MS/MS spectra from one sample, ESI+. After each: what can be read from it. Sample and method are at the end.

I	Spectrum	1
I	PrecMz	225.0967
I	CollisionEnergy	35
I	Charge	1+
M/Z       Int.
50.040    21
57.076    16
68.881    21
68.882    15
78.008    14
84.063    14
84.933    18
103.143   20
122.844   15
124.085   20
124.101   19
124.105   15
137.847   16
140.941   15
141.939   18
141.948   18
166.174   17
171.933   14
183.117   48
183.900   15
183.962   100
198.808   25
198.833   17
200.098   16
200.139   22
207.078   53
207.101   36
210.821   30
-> Ion formula probably C8H17O7+. Another ion of the same compound would help confirm this. Much of the strong signal is not assigned to this ion. Retention time: 85.3 min.

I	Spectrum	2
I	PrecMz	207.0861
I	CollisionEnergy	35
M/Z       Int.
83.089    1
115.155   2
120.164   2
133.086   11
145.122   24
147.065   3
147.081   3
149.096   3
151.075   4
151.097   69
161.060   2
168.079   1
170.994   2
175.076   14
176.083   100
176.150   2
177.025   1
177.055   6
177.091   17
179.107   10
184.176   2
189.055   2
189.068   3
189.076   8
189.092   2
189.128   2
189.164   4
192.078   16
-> Mass differences fit C2H2O3 to 133.086. Ion formula probably C8H15O6+. This spectrum alone may not be enough to confirm it. Much of the strong signal is not assigned to this ion. Retention time: 85.7 min.

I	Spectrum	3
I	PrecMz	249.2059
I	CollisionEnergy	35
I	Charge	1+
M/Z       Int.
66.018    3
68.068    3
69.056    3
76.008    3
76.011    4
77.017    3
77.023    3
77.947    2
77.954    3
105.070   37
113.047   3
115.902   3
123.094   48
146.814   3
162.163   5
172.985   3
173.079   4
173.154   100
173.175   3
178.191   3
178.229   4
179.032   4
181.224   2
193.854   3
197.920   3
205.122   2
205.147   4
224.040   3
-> No confident formula. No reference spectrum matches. Retention time: 85.4 min.

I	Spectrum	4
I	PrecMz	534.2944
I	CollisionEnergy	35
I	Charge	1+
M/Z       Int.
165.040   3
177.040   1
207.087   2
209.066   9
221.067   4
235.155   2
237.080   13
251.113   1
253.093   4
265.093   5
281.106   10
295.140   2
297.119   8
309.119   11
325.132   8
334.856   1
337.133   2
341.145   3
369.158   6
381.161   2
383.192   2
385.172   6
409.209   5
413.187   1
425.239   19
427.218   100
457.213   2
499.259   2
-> Ion formula probably C24H50KNO7P+. Another ion of the same compound would help confirm this. Retention time: 88.5 min.

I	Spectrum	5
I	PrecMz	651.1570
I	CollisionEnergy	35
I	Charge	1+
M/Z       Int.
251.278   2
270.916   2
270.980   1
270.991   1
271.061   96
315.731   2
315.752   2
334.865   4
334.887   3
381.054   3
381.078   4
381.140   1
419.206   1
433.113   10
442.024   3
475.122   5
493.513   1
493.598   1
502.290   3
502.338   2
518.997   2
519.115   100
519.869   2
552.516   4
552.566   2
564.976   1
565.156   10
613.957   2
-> Mass differences fit C3H2O3 to 565.156, C5H8O4 to 519.115. Main product ions: 519.115 C24H23O13+, 271.061 C15H11O5+. Likely formula C29H30O17 ([M+H]+, ion C29H31O17+). Retention time: 96.4 min.

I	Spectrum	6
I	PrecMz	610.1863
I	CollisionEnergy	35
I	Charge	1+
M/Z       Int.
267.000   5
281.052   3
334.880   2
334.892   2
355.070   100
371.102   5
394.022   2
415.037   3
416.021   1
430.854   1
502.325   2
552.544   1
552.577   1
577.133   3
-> Reads as siloxane background ion. Retention time: 103.5 min.

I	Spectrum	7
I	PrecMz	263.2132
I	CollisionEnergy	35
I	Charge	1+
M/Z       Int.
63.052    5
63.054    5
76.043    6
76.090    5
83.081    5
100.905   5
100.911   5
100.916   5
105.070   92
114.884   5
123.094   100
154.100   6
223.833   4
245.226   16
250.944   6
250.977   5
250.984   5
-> Tentative formulas, best first: C14H32O2P+ (40% of fragment height). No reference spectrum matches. Retention time: 89.6 min.

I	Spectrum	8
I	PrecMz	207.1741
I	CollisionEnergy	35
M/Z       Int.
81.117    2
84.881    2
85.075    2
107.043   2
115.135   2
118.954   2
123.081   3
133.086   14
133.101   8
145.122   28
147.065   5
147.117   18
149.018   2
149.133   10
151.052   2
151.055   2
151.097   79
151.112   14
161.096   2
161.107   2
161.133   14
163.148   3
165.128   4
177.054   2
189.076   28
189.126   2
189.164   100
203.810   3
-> Mass differences fit H2O to 189.164, C2H6O to 161.133, C4H8 to 151.112. Fragment formulas: 189.164 C14H21+, 147.117 C11H15+. Ion formula C14H23O+; adduct and structure open. Much of the strong signal is not assigned to this ion. Retention time: 93.8 min.

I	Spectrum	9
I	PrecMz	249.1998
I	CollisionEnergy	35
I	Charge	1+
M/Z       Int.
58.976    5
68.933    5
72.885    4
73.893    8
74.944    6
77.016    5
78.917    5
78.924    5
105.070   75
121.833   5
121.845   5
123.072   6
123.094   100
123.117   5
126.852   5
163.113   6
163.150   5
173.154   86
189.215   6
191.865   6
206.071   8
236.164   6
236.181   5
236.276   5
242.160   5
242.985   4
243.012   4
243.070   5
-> No confident formula. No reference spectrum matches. Retention time: 85.5 min.

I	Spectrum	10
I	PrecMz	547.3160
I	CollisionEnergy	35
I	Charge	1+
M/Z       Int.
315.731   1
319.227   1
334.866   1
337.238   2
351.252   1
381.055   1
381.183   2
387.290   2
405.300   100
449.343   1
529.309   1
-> Tentative formulas, best first: C31H48O6P+ (85% of fragment height). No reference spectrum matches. Retention time: 88.0 min.

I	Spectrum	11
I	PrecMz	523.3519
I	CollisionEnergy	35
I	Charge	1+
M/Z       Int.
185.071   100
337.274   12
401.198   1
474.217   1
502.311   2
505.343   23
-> Mass differences fit H2O to 505.343. Tentative formulas, best first: C32H47N2O4+ (84% of fragment height). Top candidate: [M+H]+ of C32H46N2O4. Under C32H47N2O4+: fragments: 505.343 C32H45N2O3+, 185.071 C11H9N2O+. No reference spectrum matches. Retention time: 87.8 min.

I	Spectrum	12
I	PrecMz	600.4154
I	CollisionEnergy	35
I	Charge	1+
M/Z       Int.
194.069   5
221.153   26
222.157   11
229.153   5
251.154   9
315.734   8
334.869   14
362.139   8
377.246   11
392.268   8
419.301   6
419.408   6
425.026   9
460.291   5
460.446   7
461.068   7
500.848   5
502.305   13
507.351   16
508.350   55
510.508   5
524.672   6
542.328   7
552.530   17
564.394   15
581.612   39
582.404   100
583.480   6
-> Mass differences fit H2O to 582.404, 2 H2O to 564.394. No confident formula. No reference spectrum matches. Retention time: 104.3 min.

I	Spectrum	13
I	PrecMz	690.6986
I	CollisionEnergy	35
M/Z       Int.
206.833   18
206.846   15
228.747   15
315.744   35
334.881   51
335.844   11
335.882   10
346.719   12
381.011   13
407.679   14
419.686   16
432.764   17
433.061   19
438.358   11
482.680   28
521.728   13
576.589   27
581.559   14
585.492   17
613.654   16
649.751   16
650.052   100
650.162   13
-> Reads as inorganic or metal-containing ion. Retention time: 106.3 min.

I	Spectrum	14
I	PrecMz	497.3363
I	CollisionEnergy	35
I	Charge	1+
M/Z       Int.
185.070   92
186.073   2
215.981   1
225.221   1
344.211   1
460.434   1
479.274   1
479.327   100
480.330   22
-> Mass differences fit H2O to 479.327. Tentative formulas, best first: C30H45N2O4+ (70% of fragment height). Top candidate: [M+H]+ of C30H44N2O4. Under C30H45N2O4+: fragment formulas: 479.327 C30H43N2O3+, 185.070 C11H9N2O+. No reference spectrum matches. Retention time: 87.4 min.

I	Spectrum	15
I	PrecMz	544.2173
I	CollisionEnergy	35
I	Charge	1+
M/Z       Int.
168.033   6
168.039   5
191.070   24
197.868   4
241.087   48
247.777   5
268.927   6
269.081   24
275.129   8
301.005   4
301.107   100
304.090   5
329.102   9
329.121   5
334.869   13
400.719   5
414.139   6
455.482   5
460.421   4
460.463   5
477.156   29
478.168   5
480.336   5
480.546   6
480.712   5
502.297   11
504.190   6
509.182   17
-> Mass differences fit H2O + NH3 to 509.182. Ion formula probably C28H34NO10+. Retention time: 84.8 min.

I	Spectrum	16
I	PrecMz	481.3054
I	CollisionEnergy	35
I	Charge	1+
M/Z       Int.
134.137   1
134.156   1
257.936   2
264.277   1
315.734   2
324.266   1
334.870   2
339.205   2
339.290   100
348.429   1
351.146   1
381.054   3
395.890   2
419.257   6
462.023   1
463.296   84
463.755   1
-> Mass differences fit H2O to 463.296. Tentative formulas, best first: C29H41N2O4+ (62% of fragment height). Top candidate: [M+H]+ of C29H40N2O4. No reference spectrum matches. Retention time: 85.6 min.

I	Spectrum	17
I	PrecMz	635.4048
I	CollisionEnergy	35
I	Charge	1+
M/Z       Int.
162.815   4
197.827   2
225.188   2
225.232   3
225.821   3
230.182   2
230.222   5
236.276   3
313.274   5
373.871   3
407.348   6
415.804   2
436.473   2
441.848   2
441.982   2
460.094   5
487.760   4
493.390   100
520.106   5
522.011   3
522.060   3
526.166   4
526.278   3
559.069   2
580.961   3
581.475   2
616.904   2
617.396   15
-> Mass differences fit H2O to 617.396. Tentative formulas, best first: C38H55N2O6+ (43% of fragment height). Top candidate: [M+H]+ of C38H54N2O6. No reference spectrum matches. Retention time: 91.4 min.

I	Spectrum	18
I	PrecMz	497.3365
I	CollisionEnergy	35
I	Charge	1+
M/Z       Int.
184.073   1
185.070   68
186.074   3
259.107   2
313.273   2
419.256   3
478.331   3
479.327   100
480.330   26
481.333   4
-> Mass differences fit H2O to 479.327. Tentative formulas, best first: C30H45N2O4+ (65% of fragment height). Top candidate: [M+H]+ of C30H44N2O4. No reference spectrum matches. Retention time: 86.9 min.

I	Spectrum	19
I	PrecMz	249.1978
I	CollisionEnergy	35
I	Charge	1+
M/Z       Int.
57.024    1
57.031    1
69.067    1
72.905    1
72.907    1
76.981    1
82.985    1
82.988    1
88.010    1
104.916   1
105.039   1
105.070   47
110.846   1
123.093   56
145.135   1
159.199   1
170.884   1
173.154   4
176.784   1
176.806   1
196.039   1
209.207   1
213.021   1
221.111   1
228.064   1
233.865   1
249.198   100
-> Tentative formulas, best first: C13H30O2P+ (53% of fragment height). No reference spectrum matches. Retention time: 86.3 min.

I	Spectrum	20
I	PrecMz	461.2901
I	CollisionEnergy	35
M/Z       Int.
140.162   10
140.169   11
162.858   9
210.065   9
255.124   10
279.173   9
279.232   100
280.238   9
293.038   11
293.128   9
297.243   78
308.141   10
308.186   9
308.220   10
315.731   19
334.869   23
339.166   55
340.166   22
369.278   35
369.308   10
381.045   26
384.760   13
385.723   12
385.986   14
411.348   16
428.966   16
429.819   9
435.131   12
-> Peaks explained: 369.278 C25H37O2+, 297.243 C18H33O3+, 279.232 C18H31O2+. Ion formula probably C27H41O6+. Much of the strong signal is not assigned to this ion. Retention time: 89.8 min.

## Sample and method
Listed for the study as a whole: Petroselinum crispum, blank sample
Mass spectrometer: LTQ-FT (Thermo Fisher Scientific)
Run details: organism: Petroselinum crispum; tissue: shoot; cultivar: Paramount; treatment: greenhouse grown, 15N labeled
Dataset: LC-MS analysis of parsley
